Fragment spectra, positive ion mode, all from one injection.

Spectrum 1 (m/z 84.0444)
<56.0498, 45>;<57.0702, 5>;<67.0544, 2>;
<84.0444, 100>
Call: Likely formula C4H5NO ([M+H]+, ion C4H6NO+). Elutes at 0.2 min.
Assigned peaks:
  84.0444 = C4H6NO+ precursor
  56.0498 = C3H6N+ loss of CO

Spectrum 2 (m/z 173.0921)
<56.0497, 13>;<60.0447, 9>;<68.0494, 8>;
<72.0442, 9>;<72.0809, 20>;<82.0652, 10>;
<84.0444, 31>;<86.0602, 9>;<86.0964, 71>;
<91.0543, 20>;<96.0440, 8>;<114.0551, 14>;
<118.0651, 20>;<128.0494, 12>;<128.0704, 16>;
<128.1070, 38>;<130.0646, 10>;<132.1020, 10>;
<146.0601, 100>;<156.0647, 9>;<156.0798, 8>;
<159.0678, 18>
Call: Ion formula C7H13N2O3+; adduct and structure open. This scan alone may not settle the call. Some main peaks are unassigned, so the spectrum may be mixed. Elutes at 0.1 min.

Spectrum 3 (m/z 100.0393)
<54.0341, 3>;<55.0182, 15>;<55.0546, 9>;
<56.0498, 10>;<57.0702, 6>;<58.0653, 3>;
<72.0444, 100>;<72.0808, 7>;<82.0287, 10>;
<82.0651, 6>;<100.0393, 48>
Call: Tentatively Succinimide, O=C1CCC(=O)N1 (C4H5NO2, [M+H]+). Elutes at 0.0 min.
Assigned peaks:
  100.0393 = C4H6NO2+ precursor
  82.0287 = C4H4NO+ loss of H2O
  72.0444 = C3H6NO+ loss of CO
  56.0498 = C3H6N+ loss of CO2
  55.0182 = C3H3O+ loss of CH3NO
Structure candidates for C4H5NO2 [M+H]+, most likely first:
  Succinimide, O=C1CCC(=O)N1 0.56
  5-iminooxolan-2-one, N=C1CCC(=O)O1 0.12
  something else 0.32

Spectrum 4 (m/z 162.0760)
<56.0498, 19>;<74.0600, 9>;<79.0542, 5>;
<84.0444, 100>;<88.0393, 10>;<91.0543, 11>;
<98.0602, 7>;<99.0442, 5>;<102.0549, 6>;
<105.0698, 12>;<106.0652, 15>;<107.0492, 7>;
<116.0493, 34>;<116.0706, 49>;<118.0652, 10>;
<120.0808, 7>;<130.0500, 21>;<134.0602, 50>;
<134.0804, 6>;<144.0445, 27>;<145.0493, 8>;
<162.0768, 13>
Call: [M+H]+ of C6H11NO4; a weak lead is Glutamic acid gamma methyl ester, COC(=O)CCC(N)C(=O)O or something close to it. Likely class: Carboxylic acids and derivatives. Elutes at 0.1 min.
Assigned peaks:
  162.0768 = C6H12NO4+ precursor
  134.0804 = C5H12NO3+ loss of CO
  130.0500 = C5H8NO3+ loss of CH4O
  116.0706 = C5H10NO2+ loss of CH2O2
  102.0549 = C4H8NO2+ loss of C2H4O2
  99.0442 = C5H7O2+ loss of CH5NO2
  98.0602 = C5H8NO+ loss of CH2O2 + H2O
  88.0393 = C3H6NO2+ loss of C3H6O2
  84.0444 = C4H6NO+ loss of C2H6O3
  74.0600 = C3H8NO+ loss of C3H4O3
  56.0498 = C3H6N+
Structure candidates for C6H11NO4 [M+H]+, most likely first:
  Glutamic acid gamma methyl ester, COC(=O)CCC(N)C(=O)O 0.37
  Aminoadipate, NC(CCCC(=O)O)C(=O)O 0.04
  methyl glutamate, COC(=O)C(N)CCC(=O)O 0.03
  something else 0.56

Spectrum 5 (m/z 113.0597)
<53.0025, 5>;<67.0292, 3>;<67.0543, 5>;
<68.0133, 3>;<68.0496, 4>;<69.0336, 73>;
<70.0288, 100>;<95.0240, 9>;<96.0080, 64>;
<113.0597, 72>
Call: Likely formula C6H8O2 ([M+H]+, ion C6H9O2+). Elutes at 0.2 min.

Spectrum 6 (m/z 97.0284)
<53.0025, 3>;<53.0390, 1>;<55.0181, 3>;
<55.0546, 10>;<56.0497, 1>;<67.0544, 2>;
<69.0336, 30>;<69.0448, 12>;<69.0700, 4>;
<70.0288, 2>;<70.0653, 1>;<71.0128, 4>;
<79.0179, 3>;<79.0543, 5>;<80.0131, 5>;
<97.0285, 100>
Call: Likely formula C5H4O2 ([M+H]+, ion C5H5O2+). Elutes at 0.0 min.
Assigned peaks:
  97.0285 = C5H5O2+ precursor
  79.0179 = C5H3O+ loss of H2O
  71.0128 = C3H3O2+ loss of C2H2
  69.0336 = C4H5O+ loss of CO
  55.0181 = C3H3O+ loss of C2H2O
  53.0025 = C3HO+ loss of C2H4O
Structure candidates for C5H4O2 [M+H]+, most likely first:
  4-Pyrone, O=c1ccocc1 0.15
  4-Cyclopentene-1,3-dione, O=C1C=CC(=O)C1 0.04
  2-Pyrone, O=c1cccco1 0.04
  C#CC(=O)C=CO (in silico) 0.03
  something else 0.74

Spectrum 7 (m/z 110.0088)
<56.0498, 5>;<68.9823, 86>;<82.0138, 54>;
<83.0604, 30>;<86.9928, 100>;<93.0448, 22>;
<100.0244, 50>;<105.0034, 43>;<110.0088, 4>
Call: Likely magnesium adduct ion: MgC3H4NO2+. Elutes at 0.3 min.

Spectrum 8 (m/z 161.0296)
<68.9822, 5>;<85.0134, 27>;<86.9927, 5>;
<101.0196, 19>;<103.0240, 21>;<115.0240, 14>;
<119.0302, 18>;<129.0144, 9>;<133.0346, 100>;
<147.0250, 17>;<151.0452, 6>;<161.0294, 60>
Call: Likely magnesium adduct ion: MgC4H9O5+. Elutes at 0.3 min.

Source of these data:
Sample origin: Mus musculus
Instrument: Q Exactive
Study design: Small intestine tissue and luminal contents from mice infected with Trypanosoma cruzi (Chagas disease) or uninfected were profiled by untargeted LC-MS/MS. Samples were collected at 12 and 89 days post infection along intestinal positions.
This injection: method: C8 reverse phase, positive mode, Q Exactive ddMS2; time: 12 days post infection; treatment: uninfected control; material: small intestine contents
Study: Mice GIMap Small-Intestine Positive
